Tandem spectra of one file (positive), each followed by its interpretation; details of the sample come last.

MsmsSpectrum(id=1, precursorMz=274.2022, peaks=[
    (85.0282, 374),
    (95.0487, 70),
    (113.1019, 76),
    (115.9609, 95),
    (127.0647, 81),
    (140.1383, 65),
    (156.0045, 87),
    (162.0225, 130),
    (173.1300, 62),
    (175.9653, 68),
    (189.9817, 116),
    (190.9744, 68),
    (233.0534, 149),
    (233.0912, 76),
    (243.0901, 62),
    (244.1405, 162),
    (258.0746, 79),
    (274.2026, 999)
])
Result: Ion formula probably C14H28NO4+. A better scan would help confirm this. It comes off at 4.7 min.

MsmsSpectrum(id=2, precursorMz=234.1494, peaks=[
    (99.9886, 28),
    (131.0013, 28),
    (133.0496, 33),
    (145.0900, 65),
    (149.0203, 32),
    (157.0898, 92),
    (172.0749, 101, "C11H10NO+"),
    (173.0844, 57),
    (183.2188, 38),
    (186.0968, 50),
    (188.1079, 108, "C12H14NO+"),
    (191.0746, 31),
    (201.1155, 625, "C13H15NO+•"),
    (202.0938, 39),
    (202.1213, 46),
    (216.1383, 999, "C14H18NO+"),
    (217.1423, 169),
    (234.1481, 499, "C14H20NO2+ precursor")
])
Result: Ion formula C14H20NO2+; adduct and structure open. A better scan would help confirm this. (p = 0.96). It comes off at 4.7 min.

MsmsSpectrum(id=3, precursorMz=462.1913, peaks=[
    (130.0527, 103, "C8H6N2+•"),
    (144.0189, 97),
    (145.0604, 86, "C5H9N2O3+"),
    (177.0338, 196),
    (179.0528, 135, "C10H11OS+"),
    (211.1570, 93),
    (230.1185, 126, "C14H16NO2+"),
    (245.0720, 86),
    (262.1694, 97),
    (299.0914, 86),
    (333.1467, 285, "C14H25N2O5S+"),
    (359.0650, 89),
    (385.0702, 110),
    (387.1615, 105),
    (402.1377, 89),
    (410.1138, 84),
    (458.8173, 107),
    (462.1914, 999, "C19H32N3O8S+ precursor")
])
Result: Ion formula probably C19H32N3O8S+. (p = 0.58). It comes off at 4.7 min.

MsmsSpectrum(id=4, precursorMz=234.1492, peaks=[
    (102.9891, 42),
    (144.0807, 46, "C10H10N+"),
    (145.0668, 35),
    (145.0862, 108),
    (147.0407, 28),
    (157.0651, 47, "C11H9O+"),
    (172.0766, 172, "C11H10NO+"),
    (173.0817, 109),
    (177.0693, 37),
    (186.0921, 85, "C12H12NO+"),
    (188.1015, 98),
    (191.0859, 29),
    (201.1163, 754),
    (202.0790, 36),
    (202.1181, 58),
    (216.1390, 999, "C14H18NO+"),
    (217.1433, 164),
    (234.1513, 351, "C14H20NO2+ precursor")
])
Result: Ion formula C14H20NO2+; adduct and structure open. A better scan would help confirm this. (p = 0.96). It comes off at 4.8 min.

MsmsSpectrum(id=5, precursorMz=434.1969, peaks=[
    (76.0224, 464, "C2H6NS+"),
    (84.0470, 130),
    (86.0968, 127, "C5H12N+"),
    (127.1097, 215),
    (159.0840, 748, "C8H15OS+"),
    (161.0920, 105, "C6H13N2O3+"),
    (179.0492, 417),
    (184.1192, 121),
    (260.1023, 108),
    (287.1420, 502, "C13H23N2O3S+"),
    (288.1527, 110, "C16H22N3S+"),
    (305.1581, 558),
    (306.1584, 119, "C16H22N2O4+•"),
    (359.1668, 199),
    (360.1743, 127),
    (370.0681, 132),
    (431.9385, 157),
    (434.1982, 999, "C18H32N3O7S+ precursor")
])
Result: Likely formula C18H31N3O7S ([M+H]+, ion C18H32N3O7S+). Class: Carboxylic acids and derivatives. A better scan would help confirm this. (p = 0.90). It comes off at 4.8 min.
Chance of each structure for C18H31N3O7S [M+H]+: CCCCCC(=O)CCSCC(NC(=O)CCC(N)C(=O)O)C(=O)NCC(=O)O (in silico), p=15% | other, p=85%

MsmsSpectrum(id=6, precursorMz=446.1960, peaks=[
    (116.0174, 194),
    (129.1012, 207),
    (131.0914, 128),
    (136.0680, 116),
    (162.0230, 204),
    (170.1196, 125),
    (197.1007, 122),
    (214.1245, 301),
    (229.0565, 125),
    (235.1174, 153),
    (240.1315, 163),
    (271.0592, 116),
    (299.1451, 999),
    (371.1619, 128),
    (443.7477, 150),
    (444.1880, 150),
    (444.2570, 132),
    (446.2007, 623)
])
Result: No formula scored well. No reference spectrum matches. It comes off at 4.8 min.

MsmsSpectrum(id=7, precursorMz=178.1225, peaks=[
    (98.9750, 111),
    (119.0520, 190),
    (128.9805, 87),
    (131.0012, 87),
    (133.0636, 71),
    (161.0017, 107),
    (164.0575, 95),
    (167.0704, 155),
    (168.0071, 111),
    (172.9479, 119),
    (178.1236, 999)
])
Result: Ion formula probably C11H16NO+. A better scan would help confirm this. It comes off at 4.8 min.

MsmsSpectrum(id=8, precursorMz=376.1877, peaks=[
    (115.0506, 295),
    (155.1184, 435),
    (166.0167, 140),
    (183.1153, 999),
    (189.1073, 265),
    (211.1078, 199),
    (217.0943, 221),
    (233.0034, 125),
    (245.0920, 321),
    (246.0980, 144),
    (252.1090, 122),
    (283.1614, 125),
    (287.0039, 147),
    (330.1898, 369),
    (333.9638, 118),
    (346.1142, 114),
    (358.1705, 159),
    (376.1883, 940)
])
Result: By mass alone: 155.1184 C8H15N2O+, 115.0506 C4H7N2O2+. No formula scored well. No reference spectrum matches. It comes off at 4.9 min.

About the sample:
Source: Mus musculus
Instrument: Bruker impact HD (Q-TOF)
Study design: Maternal and fetal metabolites of pregnant mice at embryonic day 16.5 were profiled by LC-MS.
Time: embryonic day 16.5
Project: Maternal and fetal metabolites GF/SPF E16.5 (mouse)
